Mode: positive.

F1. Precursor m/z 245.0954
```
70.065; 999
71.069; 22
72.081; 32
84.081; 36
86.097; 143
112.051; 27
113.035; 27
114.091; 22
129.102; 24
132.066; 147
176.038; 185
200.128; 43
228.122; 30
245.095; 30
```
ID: Tentative composition C10H17N2O3S+. Confidence 0.65. Eluted at 25 s.
Structure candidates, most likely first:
- Cyclo(L-Pro-OMet), C[S+]([O-])CCC1NC(=O)C2CCCN2C1=O as [M+H]+, p=0.07
- CS(=O)CCC(NC(=O)C1CCCN1)C(=O)O as [M+H-H2O]+ (in silico), p=0.05
- none of these, p=0.88

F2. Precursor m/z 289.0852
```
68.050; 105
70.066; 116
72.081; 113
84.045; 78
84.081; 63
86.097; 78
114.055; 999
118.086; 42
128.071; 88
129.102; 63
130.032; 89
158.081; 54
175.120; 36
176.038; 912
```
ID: C11H17N2O5S+; most likely C11H16N2O5S as [M+H]+. No structure assigned. Confidence 0.80. Eluted at 25 s.

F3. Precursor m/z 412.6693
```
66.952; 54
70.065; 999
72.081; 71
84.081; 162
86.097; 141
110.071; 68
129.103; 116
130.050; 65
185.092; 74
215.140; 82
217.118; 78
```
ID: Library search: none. No formula scored well. Fragments with one fitting formula: 130.050 C5H8NO3+, 129.103 C6H13N2O+, 110.071 C5H8N3+, 86.097 C5H12N+, 84.081 C5H10N+, 72.081 C4H10N+, 70.065 C4H8N+. Often a marker: 84.081 (lysine or pipecolate immonium), 70.065 (proline immonium); isomers are possible. Eluted at 50 s.

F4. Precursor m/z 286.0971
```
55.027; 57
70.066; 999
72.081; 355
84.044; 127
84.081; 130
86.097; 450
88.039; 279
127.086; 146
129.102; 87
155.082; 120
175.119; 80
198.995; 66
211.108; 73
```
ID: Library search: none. Formula candidates: C10H16N5O3S+ 0.59; C18H12N3O+ 0.41. The first would be C10H15N5O3S as [M+H]+. If C10H16N5O3S+: fragments: 127.086 C6H11N2O+, 88.039 C3H6NO2+, 86.097 C5H12N+, 84.081 C5H10N+, 72.081 C4H10N+, 70.066 C4H8N+. Eluted at 52 s.

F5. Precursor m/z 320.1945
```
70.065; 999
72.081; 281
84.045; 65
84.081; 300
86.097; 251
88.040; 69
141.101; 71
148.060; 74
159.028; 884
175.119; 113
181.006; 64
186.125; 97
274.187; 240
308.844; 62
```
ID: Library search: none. No formula scored well. Fragments with one fitting formula: 88.040 C3H6NO2+, 86.097 C5H12N+, 84.081 C5H10N+, 84.045 C4H6NO+, 72.081 C4H10N+, 70.065 C4H8N+. Often a marker: 86.097 (leucine or isoleucine immonium), 84.081 (lysine or pipecolate immonium), 70.065 (proline immonium); isomers are possible. Eluted at 66 s.

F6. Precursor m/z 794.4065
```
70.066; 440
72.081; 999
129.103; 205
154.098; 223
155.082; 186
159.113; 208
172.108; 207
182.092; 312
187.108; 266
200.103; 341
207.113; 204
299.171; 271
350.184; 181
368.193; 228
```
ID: Main product ions: 200.103 C8H14N3O3+, 72.081 C4H10N+, 70.066 C4H8N+. C35H56N9O12+; most likely C35H55N9O12 as [M+H]+. No structure assigned. Confidence 0.89. Eluted at 174 s.

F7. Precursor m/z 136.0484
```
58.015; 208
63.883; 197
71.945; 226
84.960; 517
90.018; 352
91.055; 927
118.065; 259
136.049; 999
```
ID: Composition C4H7N3NaO+; not identified further. Another ion of the same compound would help confirm this. Eluted at 204 s.

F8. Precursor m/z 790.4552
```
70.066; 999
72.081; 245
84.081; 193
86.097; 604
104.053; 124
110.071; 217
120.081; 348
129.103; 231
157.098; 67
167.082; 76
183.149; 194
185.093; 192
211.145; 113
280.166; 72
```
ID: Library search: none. No formula scored well. Fragments with one fitting formula: 167.082 C8H11N2O2+, 129.103 C6H13N2O+, 120.081 C8H10N+, 110.071 C5H8N3+, 86.097 C5H12N+, 84.081 C5H10N+, 72.081 C4H10N+, 70.066 C4H8N+. Often a marker: 120.081 (phenylalanine immonium), 110.071 (histidine immonium), 86.097 (leucine or isoleucine immonium); isomers are possible. Eluted at 207 s.

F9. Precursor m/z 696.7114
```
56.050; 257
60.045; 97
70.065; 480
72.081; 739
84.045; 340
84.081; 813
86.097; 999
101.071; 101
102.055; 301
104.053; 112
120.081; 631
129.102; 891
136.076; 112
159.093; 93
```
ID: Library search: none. No formula scored well. Fragments with one fitting formula: 129.102 C6H13N2O+, 120.081 C8H10N+, 102.055 C4H8NO2+, 86.097 C5H12N+, 84.081 C5H10N+, 84.045 C4H6NO+, 72.081 C4H10N+, 70.065 C4H8N+. Often a marker: 120.081 (phenylalanine immonium), 86.097 (leucine or isoleucine immonium), 84.081 (lysine or pipecolate immonium); isomers are possible. Eluted at 221 s.

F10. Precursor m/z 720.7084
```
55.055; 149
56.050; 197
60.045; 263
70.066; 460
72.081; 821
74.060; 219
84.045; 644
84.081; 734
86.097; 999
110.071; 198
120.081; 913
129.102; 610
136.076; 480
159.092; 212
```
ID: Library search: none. No formula scored well. Fragments with one fitting formula: 136.076 C8H10NO+, 129.102 C6H13N2O+, 120.081 C8H10N+, 86.097 C5H12N+, 84.081 C5H10N+, 84.045 C4H6NO+, 72.081 C4H10N+, 70.066 C4H8N+. Often a marker: 136.076 (tyrosine immonium), 120.081 (phenylalanine immonium), 86.097 (leucine or isoleucine immonium); isomers are possible. Eluted at 232 s.

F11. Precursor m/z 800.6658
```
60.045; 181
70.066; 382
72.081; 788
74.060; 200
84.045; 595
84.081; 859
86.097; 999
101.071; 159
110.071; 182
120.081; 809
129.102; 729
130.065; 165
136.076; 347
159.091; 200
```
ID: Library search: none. No formula scored well. Fragments with one fitting formula: 136.076 C8H10NO+, 129.102 C6H13N2O+, 120.081 C8H10N+, 86.097 C5H12N+, 84.081 C5H10N+, 84.045 C4H6NO+, 72.081 C4H10N+, 70.066 C4H8N+. Often a marker: 136.076 (tyrosine immonium), 120.081 (phenylalanine immonium), 86.097 (leucine or isoleucine immonium); isomers are possible. Eluted at 234 s.

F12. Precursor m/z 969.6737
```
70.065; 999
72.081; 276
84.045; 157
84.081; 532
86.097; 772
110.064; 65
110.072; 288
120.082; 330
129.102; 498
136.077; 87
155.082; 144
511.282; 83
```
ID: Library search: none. No formula scored well. Fragments with one fitting formula: 129.102 C6H13N2O+, 120.082 C8H10N+, 110.072 C5H8N3+, 86.097 C5H12N+, 84.081 C5H10N+, 84.045 C4H6NO+, 72.081 C4H10N+, 70.065 C4H8N+. Often a marker: 120.082 (phenylalanine immonium), 110.072 (histidine immonium), 86.097 (leucine or isoleucine immonium); isomers are possible. Eluted at 238 s.

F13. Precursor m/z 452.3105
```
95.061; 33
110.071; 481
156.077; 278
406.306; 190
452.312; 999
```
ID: Assigned ions: 406.306 C23H40N3O3+, 156.077 C6H10N3O2+, 110.071 C5H8N3+, 95.061 C5H7N2+. C24H42N3O5+; most likely C24H41N3O5 as [M+H]+. No structure assigned. Confidence 0.82. Eluted at 240 s.
Structure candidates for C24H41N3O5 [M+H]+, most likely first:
- O=C(O)CCCCCCCCCCCCCCCCC(=O)NC(Cc1cnc[nH]1)C(=O)O (in silico), p=0.12
- O=C(CCCCCCCC1OC1CCCCCCCCO)NC(Cc1cnc[nH]1)C(=O)O (in silico), p=0.07
- none of these, p=0.81

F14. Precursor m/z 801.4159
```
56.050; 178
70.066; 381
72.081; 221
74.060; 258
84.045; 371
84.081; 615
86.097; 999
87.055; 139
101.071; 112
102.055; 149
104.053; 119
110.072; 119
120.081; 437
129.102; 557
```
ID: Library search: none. No formula scored well. Fragments with one fitting formula: 129.102 C6H13N2O+, 120.081 C8H10N+, 86.097 C5H12N+, 84.081 C5H10N+, 84.045 C4H6NO+, 74.060 C3H8NO+, 72.081 C4H10N+, 70.066 C4H8N+. Often a marker: 120.081 (phenylalanine immonium), 86.097 (leucine or isoleucine immonium), 84.081 (lysine or pipecolate immonium); isomers are possible. Eluted at 241 s.

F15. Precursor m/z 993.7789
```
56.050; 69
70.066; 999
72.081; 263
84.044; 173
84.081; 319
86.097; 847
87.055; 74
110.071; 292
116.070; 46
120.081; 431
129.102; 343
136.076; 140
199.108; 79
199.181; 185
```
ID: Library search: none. No formula scored well. Fragments with one fitting formula: 129.102 C6H13N2O+, 120.081 C8H10N+, 110.071 C5H8N3+, 86.097 C5H12N+, 84.081 C5H10N+, 84.044 C4H6NO+, 72.081 C4H10N+, 70.066 C4H8N+. Often a marker: 120.081 (phenylalanine immonium), 110.071 (histidine immonium), 86.097 (leucine or isoleucine immonium); isomers are possible. Eluted at 250 s.

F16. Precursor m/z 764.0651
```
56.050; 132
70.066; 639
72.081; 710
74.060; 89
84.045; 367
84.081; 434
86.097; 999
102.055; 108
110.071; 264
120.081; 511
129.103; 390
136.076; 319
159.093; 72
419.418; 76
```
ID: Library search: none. No formula scored well. Fragments with one fitting formula: 136.076 C8H10NO+, 129.103 C6H13N2O+, 120.081 C8H10N+, 86.097 C5H12N+, 84.081 C5H10N+, 84.045 C4H6NO+, 72.081 C4H10N+, 70.066 C4H8N+. Often a marker: 136.076 (tyrosine immonium), 120.081 (phenylalanine immonium), 86.097 (leucine or isoleucine immonium); isomers are possible. Eluted at 253 s.

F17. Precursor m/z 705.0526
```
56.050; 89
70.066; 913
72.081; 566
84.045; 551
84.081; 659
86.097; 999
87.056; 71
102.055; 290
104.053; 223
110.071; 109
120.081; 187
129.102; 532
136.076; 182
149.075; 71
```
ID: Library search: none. No formula scored well. Fragments with one fitting formula: 129.102 C6H13N2O+, 120.081 C8H10N+, 102.055 C4H8NO2+, 86.097 C5H12N+, 84.081 C5H10N+, 84.045 C4H6NO+, 72.081 C4H10N+, 70.066 C4H8N+. Often a marker: 120.081 (phenylalanine immonium), 86.097 (leucine or isoleucine immonium), 84.081 (lysine or pipecolate immonium); isomers are possible. Eluted at 257 s.

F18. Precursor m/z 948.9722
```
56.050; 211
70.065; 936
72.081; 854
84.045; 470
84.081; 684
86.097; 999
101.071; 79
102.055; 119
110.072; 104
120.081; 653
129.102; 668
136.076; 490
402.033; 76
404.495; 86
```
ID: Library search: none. No formula scored well. Fragments with one fitting formula: 136.076 C8H10NO+, 129.102 C6H13N2O+, 120.081 C8H10N+, 86.097 C5H12N+, 84.081 C5H10N+, 84.045 C4H6NO+, 72.081 C4H10N+, 70.065 C4H8N+. Often a marker: 136.076 (tyrosine immonium), 120.081 (phenylalanine immonium), 86.097 (leucine or isoleucine immonium); isomers are possible. Eluted at 259 s.

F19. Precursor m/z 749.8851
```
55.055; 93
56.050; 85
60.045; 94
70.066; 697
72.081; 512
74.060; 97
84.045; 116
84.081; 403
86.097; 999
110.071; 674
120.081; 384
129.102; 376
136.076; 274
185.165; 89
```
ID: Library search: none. No formula scored well. Fragments with one fitting formula: 136.076 C8H10NO+, 129.102 C6H13N2O+, 120.081 C8H10N+, 110.071 C5H8N3+, 86.097 C5H12N+, 84.081 C5H10N+, 72.081 C4H10N+, 70.066 C4H8N+. Often a marker: 136.076 (tyrosine immonium), 120.081 (phenylalanine immonium), 110.071 (histidine immonium); isomers are possible. Eluted at 265 s.

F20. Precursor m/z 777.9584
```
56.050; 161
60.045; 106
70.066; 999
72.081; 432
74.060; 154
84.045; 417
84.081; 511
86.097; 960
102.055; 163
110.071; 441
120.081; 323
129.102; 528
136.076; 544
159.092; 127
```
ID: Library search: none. No formula scored well. Fragments with one fitting formula: 136.076 C8H10NO+, 129.102 C6H13N2O+, 110.071 C5H8N3+, 86.097 C5H12N+, 84.081 C5H10N+, 84.045 C4H6NO+, 72.081 C4H10N+, 70.066 C4H8N+. Often a marker: 136.076 (tyrosine immonium), 110.071 (histidine immonium), 86.097 (leucine or isoleucine immonium); isomers are possible. Eluted at 266 s.

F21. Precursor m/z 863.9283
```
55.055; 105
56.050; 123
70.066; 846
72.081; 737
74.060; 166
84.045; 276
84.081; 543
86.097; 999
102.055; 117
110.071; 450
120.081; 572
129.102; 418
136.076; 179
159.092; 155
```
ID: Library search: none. No formula scored well. Fragments with one fitting formula: 129.102 C6H13N2O+, 120.081 C8H10N+, 110.071 C5H8N3+, 86.097 C5H12N+, 84.081 C5H10N+, 84.045 C4H6NO+, 72.081 C4H10N+, 70.066 C4H8N+. Often a marker: 120.081 (phenylalanine immonium), 110.071 (histidine immonium), 86.097 (leucine or isoleucine immonium); isomers are possible. Eluted at 271 s.

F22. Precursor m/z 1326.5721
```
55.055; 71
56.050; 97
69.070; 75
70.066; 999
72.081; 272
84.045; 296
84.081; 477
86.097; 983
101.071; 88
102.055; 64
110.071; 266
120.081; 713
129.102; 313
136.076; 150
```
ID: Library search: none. No formula scored well. Fragments with one fitting formula: 129.102 C6H13N2O+, 120.081 C8H10N+, 110.071 C5H8N3+, 86.097 C5H12N+, 84.081 C5H10N+, 84.045 C4H6NO+, 72.081 C4H10N+, 70.066 C4H8N+. Often a marker: 120.081 (phenylalanine immonium), 110.071 (histidine immonium), 86.097 (leucine or isoleucine immonium); isomers are possible. Eluted at 271 s.

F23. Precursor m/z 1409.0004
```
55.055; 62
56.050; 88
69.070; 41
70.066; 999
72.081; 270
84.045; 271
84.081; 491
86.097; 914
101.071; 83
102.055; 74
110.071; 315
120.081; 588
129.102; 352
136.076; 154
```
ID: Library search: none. No formula scored well. Fragments with one fitting formula: 129.102 C6H13N2O+, 120.081 C8H10N+, 110.071 C5H8N3+, 86.097 C5H12N+, 84.081 C5H10N+, 84.045 C4H6NO+, 72.081 C4H10N+, 70.066 C4H8N+. Often a marker: 120.081 (phenylalanine immonium), 110.071 (histidine immonium), 86.097 (leucine or isoleucine immonium); isomers are possible. Eluted at 272 s.

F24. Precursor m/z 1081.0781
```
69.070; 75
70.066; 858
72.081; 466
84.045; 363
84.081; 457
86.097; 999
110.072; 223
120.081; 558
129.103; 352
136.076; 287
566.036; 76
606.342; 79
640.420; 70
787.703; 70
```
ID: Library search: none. No formula scored well. Fragments with one fitting formula: 136.076 C8H10NO+, 129.103 C6H13N2O+, 120.081 C8H10N+, 86.097 C5H12N+, 84.081 C5H10N+, 84.045 C4H6NO+, 72.081 C4H10N+, 70.066 C4H8N+. Often a marker: 136.076 (tyrosine immonium), 120.081 (phenylalanine immonium), 86.097 (leucine or isoleucine immonium); isomers are possible. Eluted at 273 s.

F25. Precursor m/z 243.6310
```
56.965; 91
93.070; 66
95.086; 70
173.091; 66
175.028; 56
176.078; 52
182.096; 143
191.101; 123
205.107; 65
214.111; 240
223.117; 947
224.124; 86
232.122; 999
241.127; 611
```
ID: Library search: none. No formula scored well. Eluted at 277 s.

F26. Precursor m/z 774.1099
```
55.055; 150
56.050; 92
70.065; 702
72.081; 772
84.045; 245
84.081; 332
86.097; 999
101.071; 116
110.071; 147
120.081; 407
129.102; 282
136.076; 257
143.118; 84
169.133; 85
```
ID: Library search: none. No formula scored well. Fragments with one fitting formula: 136.076 C8H10NO+, 129.102 C6H13N2O+, 120.081 C8H10N+, 86.097 C5H12N+, 84.081 C5H10N+, 84.045 C4H6NO+, 72.081 C4H10N+, 70.065 C4H8N+. Often a marker: 136.076 (tyrosine immonium), 120.081 (phenylalanine immonium), 86.097 (leucine or isoleucine immonium); isomers are possible. Eluted at 278 s.

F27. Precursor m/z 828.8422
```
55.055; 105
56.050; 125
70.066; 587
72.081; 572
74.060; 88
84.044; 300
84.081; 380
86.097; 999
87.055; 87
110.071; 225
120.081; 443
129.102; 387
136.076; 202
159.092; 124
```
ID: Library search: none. No formula scored well. Fragments with one fitting formula: 129.102 C6H13N2O+, 120.081 C8H10N+, 110.071 C5H8N3+, 86.097 C5H12N+, 84.081 C5H10N+, 84.044 C4H6NO+, 72.081 C4H10N+, 70.066 C4H8N+. Often a marker: 120.081 (phenylalanine immonium), 110.071 (histidine immonium), 86.097 (leucine or isoleucine immonium); isomers are possible. Eluted at 282 s.

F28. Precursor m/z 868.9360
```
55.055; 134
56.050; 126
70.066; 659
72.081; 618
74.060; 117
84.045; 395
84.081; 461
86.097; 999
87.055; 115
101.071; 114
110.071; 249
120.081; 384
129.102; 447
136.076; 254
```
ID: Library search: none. No formula scored well. Fragments with one fitting formula: 136.076 C8H10NO+, 129.102 C6H13N2O+, 120.081 C8H10N+, 86.097 C5H12N+, 84.081 C5H10N+, 84.045 C4H6NO+, 72.081 C4H10N+, 70.066 C4H8N+. Often a marker: 136.076 (tyrosine immonium), 120.081 (phenylalanine immonium), 86.097 (leucine or isoleucine immonium); isomers are possible. Eluted at 284 s.

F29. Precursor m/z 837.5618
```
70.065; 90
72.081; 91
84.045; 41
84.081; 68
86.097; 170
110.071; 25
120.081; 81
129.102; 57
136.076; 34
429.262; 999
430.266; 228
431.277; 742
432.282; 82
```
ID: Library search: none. No formula scored well. Fragments with one fitting formula: 129.102 C6H13N2O+, 120.081 C8H10N+, 86.097 C5H12N+, 84.081 C5H10N+, 72.081 C4H10N+, 70.065 C4H8N+. Often a marker: 86.097 (leucine or isoleucine immonium); isomers are possible. Eluted at 285 s.
